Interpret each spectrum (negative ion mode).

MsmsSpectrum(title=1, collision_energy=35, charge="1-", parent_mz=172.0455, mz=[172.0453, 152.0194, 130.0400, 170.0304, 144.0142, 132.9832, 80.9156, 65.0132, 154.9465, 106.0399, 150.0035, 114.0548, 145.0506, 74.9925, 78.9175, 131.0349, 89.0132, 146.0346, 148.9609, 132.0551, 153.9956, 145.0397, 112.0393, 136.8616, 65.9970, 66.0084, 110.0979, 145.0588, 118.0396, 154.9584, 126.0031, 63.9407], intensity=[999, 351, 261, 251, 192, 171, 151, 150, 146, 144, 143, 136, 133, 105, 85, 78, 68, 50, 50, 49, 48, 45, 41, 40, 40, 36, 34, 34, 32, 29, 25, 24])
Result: Losses from the precursor: C2H4 to 144.0142. It comes off at 573 s.

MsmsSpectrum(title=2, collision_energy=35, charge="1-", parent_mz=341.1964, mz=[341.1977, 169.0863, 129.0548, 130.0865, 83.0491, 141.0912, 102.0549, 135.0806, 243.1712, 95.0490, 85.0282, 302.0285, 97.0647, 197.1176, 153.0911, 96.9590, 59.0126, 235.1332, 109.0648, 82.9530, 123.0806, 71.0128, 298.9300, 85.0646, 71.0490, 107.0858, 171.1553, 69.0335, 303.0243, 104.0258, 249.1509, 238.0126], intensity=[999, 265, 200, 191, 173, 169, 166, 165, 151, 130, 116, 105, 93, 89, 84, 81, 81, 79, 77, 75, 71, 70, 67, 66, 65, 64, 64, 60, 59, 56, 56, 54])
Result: Ion formula probably C18H29O6-. It comes off at 146 s.

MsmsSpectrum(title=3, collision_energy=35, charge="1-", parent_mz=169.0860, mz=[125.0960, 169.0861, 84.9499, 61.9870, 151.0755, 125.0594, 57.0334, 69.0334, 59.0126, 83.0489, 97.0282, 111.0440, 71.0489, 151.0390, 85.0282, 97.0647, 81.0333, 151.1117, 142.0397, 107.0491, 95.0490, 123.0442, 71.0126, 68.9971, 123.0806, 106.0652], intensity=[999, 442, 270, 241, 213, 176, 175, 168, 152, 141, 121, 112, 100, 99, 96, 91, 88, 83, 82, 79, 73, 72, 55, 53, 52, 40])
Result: Ion formula probably C9H13O3-. May be an in-source fragment. It comes off at 111 s.

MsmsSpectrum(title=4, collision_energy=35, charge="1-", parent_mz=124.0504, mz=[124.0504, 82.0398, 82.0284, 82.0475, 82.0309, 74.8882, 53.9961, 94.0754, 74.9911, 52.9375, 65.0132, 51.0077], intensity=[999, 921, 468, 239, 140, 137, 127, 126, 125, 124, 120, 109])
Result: Losses from the precursor: C2H2O to 82.0398. It comes off at 69 s.

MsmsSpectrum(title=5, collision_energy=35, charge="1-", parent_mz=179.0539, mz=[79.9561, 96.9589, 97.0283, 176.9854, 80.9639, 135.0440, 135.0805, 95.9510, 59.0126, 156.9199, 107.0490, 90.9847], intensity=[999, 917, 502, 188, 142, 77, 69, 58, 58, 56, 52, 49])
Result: Reads as multiply charged ion. Another ion of the same compound would help confirm this. (p = 0.90). It comes off at 133 s.

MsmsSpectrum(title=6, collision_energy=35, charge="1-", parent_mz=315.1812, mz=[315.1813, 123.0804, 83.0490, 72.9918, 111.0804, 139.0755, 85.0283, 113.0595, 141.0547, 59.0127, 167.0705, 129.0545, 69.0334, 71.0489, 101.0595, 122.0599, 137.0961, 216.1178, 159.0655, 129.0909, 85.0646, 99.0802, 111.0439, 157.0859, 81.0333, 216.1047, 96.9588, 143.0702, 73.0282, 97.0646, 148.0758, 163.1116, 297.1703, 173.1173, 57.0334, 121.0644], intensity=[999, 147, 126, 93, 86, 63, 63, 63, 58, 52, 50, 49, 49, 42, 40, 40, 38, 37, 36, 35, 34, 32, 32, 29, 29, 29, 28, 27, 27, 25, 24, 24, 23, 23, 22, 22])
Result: Ion formula probably C16H27O6-. Another ion of the same compound would help confirm this. It comes off at 145 s.

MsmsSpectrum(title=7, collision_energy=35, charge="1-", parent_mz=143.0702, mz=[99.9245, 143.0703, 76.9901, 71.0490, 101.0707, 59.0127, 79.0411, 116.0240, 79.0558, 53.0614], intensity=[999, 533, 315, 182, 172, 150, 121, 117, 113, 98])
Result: Ion formula probably C7H11O3-. A better scan would help confirm this. It comes off at 200 s.

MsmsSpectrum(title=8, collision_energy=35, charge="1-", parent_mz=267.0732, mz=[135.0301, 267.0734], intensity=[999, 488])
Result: [M-H]- of C10H12N4O5; a weak lead is Inosine, O=c1nc[nH]c2c1ncn2C1OC(CO)C(O)C1O or something close to it. (p = 0.62). It comes off at 497 s.
Peaks: 135.0301 = C4H7O5- (C6H4N4 lost) | 267.0734 = precursor
Ranked candidates for C10H12N4O5 [M-H]-: Inosine, O=c1nc[nH]c2c1ncn2C1OC(CO)C(O)C1O, p=41% | Allopurinol riboside, OCC1OC(n2ncc3c(O)ncnc32)C(O)C1O, p=8% | not listed, p=51%

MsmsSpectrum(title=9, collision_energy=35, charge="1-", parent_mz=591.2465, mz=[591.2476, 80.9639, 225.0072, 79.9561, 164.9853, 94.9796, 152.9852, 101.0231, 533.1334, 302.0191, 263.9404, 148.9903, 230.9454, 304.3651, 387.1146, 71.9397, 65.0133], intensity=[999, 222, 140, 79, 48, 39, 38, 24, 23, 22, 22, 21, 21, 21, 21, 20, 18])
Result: Ion C27H43O12S-, likely [M-H]- of C27H44O12S; structure open. It comes off at 97 s.

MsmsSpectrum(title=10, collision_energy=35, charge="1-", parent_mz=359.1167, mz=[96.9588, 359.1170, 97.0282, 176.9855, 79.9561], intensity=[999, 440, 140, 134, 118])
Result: Ion formula probably C16H23O7S-. It comes off at 138 s.

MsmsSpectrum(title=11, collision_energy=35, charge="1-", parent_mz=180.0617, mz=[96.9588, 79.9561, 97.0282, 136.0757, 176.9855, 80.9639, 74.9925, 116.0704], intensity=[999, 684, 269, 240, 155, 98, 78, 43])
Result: Reads as multiply charged ion. Another ion of the same compound would help confirm this. (p = 0.90). It comes off at 125 s.

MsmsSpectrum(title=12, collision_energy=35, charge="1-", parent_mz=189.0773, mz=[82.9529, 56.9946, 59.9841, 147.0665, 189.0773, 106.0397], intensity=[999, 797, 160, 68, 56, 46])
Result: Ion formula probably C8H13O5-. Some main peaks are unassigned, so the spectrum may be mixed. The spectrum may be mixed. It comes off at 69 s.

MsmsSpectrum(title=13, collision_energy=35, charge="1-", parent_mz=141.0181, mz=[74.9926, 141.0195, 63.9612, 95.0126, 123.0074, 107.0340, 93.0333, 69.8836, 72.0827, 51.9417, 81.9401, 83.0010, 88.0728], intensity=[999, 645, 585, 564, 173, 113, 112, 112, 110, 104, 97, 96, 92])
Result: Losses from the precursor: CH2O2 to 95.0126. The spectrum may be mixed. It comes off at 357 s.

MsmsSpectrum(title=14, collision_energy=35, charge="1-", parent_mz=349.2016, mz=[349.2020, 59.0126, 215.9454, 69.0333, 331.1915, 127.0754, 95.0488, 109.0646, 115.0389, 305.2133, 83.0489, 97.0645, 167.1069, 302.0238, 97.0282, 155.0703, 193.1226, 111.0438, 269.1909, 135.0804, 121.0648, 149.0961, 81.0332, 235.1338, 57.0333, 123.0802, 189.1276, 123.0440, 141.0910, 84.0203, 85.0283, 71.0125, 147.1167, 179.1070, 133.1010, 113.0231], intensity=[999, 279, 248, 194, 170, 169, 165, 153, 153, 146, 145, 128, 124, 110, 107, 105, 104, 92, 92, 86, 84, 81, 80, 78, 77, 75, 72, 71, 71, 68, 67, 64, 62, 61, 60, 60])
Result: The ion is C20H29O5-. A better scan would help confirm this. It comes off at 90 s.

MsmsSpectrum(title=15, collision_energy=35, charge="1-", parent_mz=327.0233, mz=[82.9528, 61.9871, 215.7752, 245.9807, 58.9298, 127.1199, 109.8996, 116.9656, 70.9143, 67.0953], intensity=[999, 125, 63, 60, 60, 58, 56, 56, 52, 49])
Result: Reads as inorganic or metal-containing ion. (p = 0.65). It comes off at 380 s.

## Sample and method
Instrument: Q Exactive
Preparation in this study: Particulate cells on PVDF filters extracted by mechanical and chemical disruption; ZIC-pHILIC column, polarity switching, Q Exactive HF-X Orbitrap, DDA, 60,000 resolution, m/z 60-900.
Material: marine particulate matter on filter
Time: 96 hours
Latitude and longitude as deposited: 48.15 N, 123.01 W
Setting: Puget Sound seawater, 8 m depth, summer
Dose: 90 nM
Treatment: 13C7,15N-labelled homarine
Method: HILIC negative mode DDA
Study: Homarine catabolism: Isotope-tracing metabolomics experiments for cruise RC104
